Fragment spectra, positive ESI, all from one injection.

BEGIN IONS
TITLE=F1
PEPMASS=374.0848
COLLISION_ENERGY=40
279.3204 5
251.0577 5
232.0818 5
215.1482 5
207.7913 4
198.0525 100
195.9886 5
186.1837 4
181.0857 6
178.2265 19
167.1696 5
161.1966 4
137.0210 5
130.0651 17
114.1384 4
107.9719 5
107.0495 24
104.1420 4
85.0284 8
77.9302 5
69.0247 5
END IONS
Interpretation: Losses from the precursor: C6H8O6 to 198.0525. Ion formula probably C16H17NNaO8+. Possibly formed in the source. (p = 0.83).

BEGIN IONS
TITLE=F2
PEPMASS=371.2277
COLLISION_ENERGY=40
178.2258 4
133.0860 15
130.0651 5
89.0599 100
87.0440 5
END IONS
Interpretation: Likely Octaethylene glycol, OCCOCCOCCOCCOCCOCCOCCOCCO (C16H34O9, [M+H]+). Class: Organooxygen compounds. (p = 0.75).
Possible structures for C16H34O9 [M+H]+ (probability): Octaethylene glycol, OCCOCCOCCOCCOCCOCCOCCOCCO 75%; none of these 25%

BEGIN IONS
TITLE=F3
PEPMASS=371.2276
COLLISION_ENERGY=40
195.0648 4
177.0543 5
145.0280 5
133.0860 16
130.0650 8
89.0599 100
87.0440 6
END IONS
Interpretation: Likely Octaethylene glycol, OCCOCCOCCOCCOCCOCCOCCOCCO (C16H34O9, [M+H]+). Class: Organooxygen compounds. (p = 0.75).
Possible structures for C16H34O9 [M+H]+ (probability): Octaethylene glycol, OCCOCCOCCOCCOCCOCCOCCOCCO 75%; none of these 25%

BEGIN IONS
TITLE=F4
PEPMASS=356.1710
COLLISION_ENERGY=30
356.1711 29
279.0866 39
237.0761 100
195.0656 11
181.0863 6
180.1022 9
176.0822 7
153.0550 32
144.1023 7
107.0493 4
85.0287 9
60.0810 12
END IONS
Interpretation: Peaks explained: 279.0866 C14H15O6+, 237.0761 C12H13O5+, 153.0550 C8H9O3+. Ion C17H26NO7+, likely [M+H]+ of C17H25NO7; structure open. (p = 0.72).

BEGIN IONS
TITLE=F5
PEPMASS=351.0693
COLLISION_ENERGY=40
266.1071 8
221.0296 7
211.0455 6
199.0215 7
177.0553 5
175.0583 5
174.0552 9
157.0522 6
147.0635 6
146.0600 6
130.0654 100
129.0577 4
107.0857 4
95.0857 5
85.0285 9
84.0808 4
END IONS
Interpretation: Ion formula probably C14H16NaO9+. A better scan would help confirm this. Much of the strong signal is not assigned to this ion.

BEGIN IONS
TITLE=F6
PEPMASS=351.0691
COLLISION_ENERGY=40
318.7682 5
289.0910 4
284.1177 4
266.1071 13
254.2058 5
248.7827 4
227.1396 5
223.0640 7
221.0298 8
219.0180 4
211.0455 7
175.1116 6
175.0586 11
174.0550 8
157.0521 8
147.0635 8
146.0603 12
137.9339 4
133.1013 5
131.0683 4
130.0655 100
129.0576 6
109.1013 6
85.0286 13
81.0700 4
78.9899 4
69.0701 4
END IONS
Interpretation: Ion formula probably C14H16NaO9+. A better scan would help confirm this. Much of the strong signal is not assigned to this ion.

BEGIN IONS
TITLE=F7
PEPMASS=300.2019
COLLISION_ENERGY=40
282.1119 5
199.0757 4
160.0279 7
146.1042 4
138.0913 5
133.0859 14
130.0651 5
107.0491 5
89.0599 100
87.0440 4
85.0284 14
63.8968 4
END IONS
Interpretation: Main product ions: 133.0859 C6H13O3+, 89.0599 C4H9O2+, 85.0284 C4H5O2+. Likely Hexaethylene glycol, OCCOCCOCCOCCOCCOCCO (C12H26O7, [M+NH4]+). Class: Organooxygen compounds. (p = 0.85).
Possible structures for C12H26O7 [M+NH4]+ (probability): Hexaethylene glycol, OCCOCCOCCOCCOCCOCCO 85%; none of these 15%

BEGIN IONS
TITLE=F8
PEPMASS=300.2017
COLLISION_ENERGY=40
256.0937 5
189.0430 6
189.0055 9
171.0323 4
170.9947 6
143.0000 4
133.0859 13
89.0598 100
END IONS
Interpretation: Tentatively Hexaethylene glycol, OCCOCCOCCOCCOCCOCCO (C12H26O7, [M+NH4]+). A better scan would help confirm this. (p = 0.52).
Possible structures for C12H26O7 [M+NH4]+ (probability): Hexaethylene glycol, OCCOCCOCCOCCOCCOCCO 52%; none of these 48%

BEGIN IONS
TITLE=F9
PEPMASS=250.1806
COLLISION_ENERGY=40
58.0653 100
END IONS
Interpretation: Tentatively N,O-Desmethyltramadol, CN(C)CC1CCCCC1(O)c1cccc(O)c1 (C15H23NO2, [M+H]+). (p = 0.69).
Possible structures for C15H23NO2 [M+H]+ (probability): N,O-Desmethyltramadol, CN(C)CC1CCCCC1(O)c1cccc(O)c1 69%; none of these 31%

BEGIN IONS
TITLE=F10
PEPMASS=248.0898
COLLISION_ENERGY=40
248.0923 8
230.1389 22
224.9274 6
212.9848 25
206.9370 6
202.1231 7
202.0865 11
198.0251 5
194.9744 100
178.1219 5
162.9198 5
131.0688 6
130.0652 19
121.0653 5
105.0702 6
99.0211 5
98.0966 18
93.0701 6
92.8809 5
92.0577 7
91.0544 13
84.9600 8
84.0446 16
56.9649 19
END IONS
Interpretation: Ion formula probably C11H15NNaO4+. A better scan would help confirm this. Much of the strong signal is not assigned to this ion.

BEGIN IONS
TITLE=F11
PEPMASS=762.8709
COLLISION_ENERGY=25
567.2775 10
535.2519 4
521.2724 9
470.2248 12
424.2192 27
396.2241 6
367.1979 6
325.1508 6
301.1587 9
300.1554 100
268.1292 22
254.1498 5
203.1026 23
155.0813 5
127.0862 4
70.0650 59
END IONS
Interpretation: Low-mass fragments fit 155.0813 C7H11N2O2+, 70.0650 C4H8N+.

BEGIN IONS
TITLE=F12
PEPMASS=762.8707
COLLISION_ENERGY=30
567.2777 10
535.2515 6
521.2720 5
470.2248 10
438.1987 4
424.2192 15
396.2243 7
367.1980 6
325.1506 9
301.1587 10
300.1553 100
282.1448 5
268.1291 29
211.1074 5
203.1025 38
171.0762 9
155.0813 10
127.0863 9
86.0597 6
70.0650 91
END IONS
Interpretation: Low-mass fragments fit 171.0762 C7H11N2O3+, 155.0813 C7H11N2O2+, 70.0650 C4H8N+.

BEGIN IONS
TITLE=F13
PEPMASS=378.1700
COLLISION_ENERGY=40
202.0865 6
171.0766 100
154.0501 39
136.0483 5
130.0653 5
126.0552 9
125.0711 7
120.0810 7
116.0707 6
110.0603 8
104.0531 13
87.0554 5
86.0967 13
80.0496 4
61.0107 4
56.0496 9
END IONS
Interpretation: [M+H]+ of C15H27N3O6S; a weak lead is Asp-Leu-Met, CSCCC(NC(=O)C(CC(C)C)NC(=O)C(N)CC(=O)O)C(=O)O or something close to it. Class: Polypeptides. (p = 0.51).

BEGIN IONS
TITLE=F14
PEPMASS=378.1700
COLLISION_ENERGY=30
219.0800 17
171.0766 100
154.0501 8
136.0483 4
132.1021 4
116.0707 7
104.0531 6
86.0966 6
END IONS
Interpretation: Ion C15H28N3O6S+, likely [M+H]+ of C15H27N3O6S; structure open. Class: Polypeptides. (p = 0.92).
Possible structures for C15H27N3O6S [M+H]+ (probability): Asp-Met-Leu, CSCCC(NC(=O)C(N)CC(=O)O)C(=O)NC(CC(C)C)C(=O)O 7%; Asp-Met-Ile, CCC(C)C(NC(=O)C(CCSC)NC(=O)C(N)CC(=O)O)C(=O)O 3%; none of these 90%

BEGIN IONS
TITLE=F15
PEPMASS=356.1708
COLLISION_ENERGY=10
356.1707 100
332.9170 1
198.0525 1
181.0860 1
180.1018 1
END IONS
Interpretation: Fragment formulas: 181.0860 C10H13O3+, 180.1018 C10H14NO2+. Ion formula probably C17H26NO7+. (p = 0.72).

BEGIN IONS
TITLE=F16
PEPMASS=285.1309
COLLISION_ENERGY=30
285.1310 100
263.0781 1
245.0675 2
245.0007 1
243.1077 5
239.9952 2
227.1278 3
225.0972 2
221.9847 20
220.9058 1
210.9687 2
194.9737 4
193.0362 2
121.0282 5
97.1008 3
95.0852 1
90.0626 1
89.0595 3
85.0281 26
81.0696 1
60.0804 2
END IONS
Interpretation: Low-mass fragments fit 89.0595 C4H9O2+, 85.0281 C4H5O2+, 60.0804 C3H10N+.

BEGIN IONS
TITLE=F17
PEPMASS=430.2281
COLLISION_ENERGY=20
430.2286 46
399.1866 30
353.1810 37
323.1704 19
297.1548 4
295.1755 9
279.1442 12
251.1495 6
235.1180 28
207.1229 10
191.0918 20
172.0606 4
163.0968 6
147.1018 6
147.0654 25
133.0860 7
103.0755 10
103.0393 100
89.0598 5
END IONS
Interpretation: Losses from the precursor: CH5N to 399.1866. Ion formula probably C17H36NO11+. (p = 0.56).

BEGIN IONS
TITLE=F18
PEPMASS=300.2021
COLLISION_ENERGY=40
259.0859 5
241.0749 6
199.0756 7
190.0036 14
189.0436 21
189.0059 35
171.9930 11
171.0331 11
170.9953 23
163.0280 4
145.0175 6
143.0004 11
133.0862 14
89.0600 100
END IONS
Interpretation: Tentatively Hexaethylene glycol, OCCOCCOCCOCCOCCOCCO (C12H26O7, [M+NH4]+). Much of the strong signal is not assigned to this ion.

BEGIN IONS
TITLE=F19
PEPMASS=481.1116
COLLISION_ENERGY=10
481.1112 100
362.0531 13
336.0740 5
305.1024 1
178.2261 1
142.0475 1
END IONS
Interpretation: Ion C16H22N6NaO8S+, likely [M+Na]+ of C16H22N6O8S; structure open. (p = 0.85).
Possible structures for C16H22N6O8S [M+Na]+ (probability): CSc1nc(NC(=O)NC(C(=O)O)C(C)O)c2ncn(C3OC(CO)C(O)C3O)c2n1 48%; CSc1nc(NC(=O)NC(C(=O)O)C(C)O)c2ncn(C3(CO)OCC(O)C3O)c2n1 3%; none of these 49%

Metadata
Species named by the depositors: Homo sapiens
Project: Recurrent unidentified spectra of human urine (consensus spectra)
